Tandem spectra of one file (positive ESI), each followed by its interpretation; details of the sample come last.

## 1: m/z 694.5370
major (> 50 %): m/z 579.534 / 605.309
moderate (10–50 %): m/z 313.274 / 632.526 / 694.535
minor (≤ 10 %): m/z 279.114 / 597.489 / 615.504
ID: Ion formula C37H77NO8P+; adduct and structure open. Retention 433 s.

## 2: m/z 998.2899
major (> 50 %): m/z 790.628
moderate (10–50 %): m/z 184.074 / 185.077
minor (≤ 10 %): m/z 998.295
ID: Reads as siloxane background ion. A better scan would help confirm this. Confidence 0.93. Retention 436 s.

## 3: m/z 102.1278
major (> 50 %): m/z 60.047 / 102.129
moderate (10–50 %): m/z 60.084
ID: Tentative composition C6H16N+. Some main peaks are unassigned, so the spectrum may be mixed. Retention 437 s.

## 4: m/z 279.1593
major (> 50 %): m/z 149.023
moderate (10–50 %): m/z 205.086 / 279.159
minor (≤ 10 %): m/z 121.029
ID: [M+H]+ of C16H22O4; a weak lead is Dibutyl phthalate, CCCCOC(=O)c1ccccc1C(=O)OCCCC or something close to it. Confidence 0.52. Retention 437 s.
Chance of each structure for C16H22O4 [M+H]+: 30% Octyl hydrogen phthalate, CCCCCCCCOC(=O)c1ccccc1C(=O)O; 12% Dibutyl phthalate, CCCCOC(=O)c1ccccc1C(=O)OCCCC; 6% Diisobutyl phthalate, CC(C)COC(=O)c1ccccc1C(=O)OCC(C)C; 4% Butyl isobutyl phthalate, CCCCOC(=O)c1ccccc1C(=O)OCC(C)C; 48% other

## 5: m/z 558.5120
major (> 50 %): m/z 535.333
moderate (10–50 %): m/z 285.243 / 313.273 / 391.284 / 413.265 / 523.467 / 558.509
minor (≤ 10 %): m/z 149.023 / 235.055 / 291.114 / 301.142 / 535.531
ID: Main product ions: 313.273 C19H37O3+, 285.243 C17H33O3+. Ion formula C33H68NO5+; adduct and structure open. Some main peaks are unassigned, so the spectrum may be mixed. Retention 440 s.

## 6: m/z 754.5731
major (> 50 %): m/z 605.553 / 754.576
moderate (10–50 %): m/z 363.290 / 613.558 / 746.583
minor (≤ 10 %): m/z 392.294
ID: Tentative composition C43H81NO7P+. Confidence 0.65. Retention 441 s.

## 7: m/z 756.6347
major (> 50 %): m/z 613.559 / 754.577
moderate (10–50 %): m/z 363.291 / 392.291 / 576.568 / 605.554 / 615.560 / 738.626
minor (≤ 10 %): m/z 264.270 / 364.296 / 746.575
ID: Mass differences fit H2O to 738.626, C6H12O6 to 576.568. Fragment formulas: 738.626 C44H84NO7+, 615.560 C37H75O6+, 613.559 C41H73O3+, 363.291 C23H39O3+. Ion formula C44H86NO8+; adduct and structure open. Likely class: Sphingolipids. Confidence 0.96. Retention 441 s.

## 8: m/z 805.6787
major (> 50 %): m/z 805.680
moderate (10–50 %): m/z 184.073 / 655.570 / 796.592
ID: Tentatively the lipid SM 40:0;O3 (C45H93N2O7P, [M+H]+). Confidence 0.59. Retention 441 s.

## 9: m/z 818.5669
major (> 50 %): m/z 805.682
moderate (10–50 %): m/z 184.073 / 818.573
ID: Tentative composition C45H82NNaO8P+. Some main peaks are unassigned, so the spectrum may be mixed. Retention 442 s.

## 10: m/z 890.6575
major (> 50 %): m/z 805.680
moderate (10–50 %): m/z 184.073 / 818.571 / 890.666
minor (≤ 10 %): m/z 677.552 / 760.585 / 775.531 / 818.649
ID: Tentative composition C52H93NO8P+. Retention 442 s.

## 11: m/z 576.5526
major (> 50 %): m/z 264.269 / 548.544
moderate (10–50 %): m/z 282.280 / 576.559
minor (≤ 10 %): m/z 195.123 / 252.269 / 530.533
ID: Tentative composition C34H74NO5+. A better scan would help confirm this. Confidence 0.72. Retention 442 s.

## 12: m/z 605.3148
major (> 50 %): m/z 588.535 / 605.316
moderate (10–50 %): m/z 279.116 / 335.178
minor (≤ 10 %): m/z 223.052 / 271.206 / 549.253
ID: Main product ions: 335.178 C19H28O3P+, 271.206 C19H27O+, 223.052 C11H12O3P+. Ion formula C33H51O6P2+; adduct and structure open. Retention 443 s.

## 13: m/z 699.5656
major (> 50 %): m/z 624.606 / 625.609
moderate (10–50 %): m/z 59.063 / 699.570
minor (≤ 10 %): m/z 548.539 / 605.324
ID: Ion formula C43H75N2O5+; adduct and structure open. Another ion of the same compound would help confirm this. Some main peaks are unassigned, so the spectrum may be mixed. Retention 443 s.

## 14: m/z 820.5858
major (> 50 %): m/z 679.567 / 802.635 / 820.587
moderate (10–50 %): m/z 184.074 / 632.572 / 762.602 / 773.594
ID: Mass differences fit C2H8NO4P to 679.567. Ion formula C47H83NO8P+; adduct and structure open. Retention 443 s.

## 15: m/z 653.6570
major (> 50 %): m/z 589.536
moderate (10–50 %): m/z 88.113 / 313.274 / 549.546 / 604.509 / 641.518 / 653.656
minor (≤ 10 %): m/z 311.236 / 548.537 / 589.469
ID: Reads as inorganic or metal-containing ion. Confidence 0.80. Retention 445 s.

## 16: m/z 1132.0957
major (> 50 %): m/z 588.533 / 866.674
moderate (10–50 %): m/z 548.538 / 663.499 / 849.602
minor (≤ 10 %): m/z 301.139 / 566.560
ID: Ion formula C72H143N2O6+; adduct and structure open. Another ion of the same compound would help confirm this. Some main peaks are unassigned, so the spectrum may be mixed. Retention 446 s.

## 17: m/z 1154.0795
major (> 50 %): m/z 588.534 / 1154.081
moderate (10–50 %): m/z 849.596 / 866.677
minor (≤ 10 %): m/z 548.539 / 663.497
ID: Ion formula C72H142N2NaO6+; adduct and structure open. Another ion of the same compound would help confirm this. Some main peaks are unassigned, so the spectrum may be mixed. Retention 447 s.

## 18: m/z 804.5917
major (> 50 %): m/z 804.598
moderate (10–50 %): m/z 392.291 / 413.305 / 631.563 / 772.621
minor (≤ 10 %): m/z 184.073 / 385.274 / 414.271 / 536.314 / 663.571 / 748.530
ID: Mass differences fit C4H8 to 748.530, C2H8NO4P to 663.571. Retention 449 s.

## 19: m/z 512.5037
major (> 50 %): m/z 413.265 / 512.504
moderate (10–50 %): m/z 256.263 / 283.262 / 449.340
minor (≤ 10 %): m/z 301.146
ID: Tentative composition C32H66NO3+. Possibly formed in the source. Retention 450 s.

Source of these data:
Method: QTOF positive mode
Run type: pooled QC
Dataset: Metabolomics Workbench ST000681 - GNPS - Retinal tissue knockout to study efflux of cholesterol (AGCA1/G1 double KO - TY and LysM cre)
Keywords: Metabolomics Workbench, ST000681, MS analysis
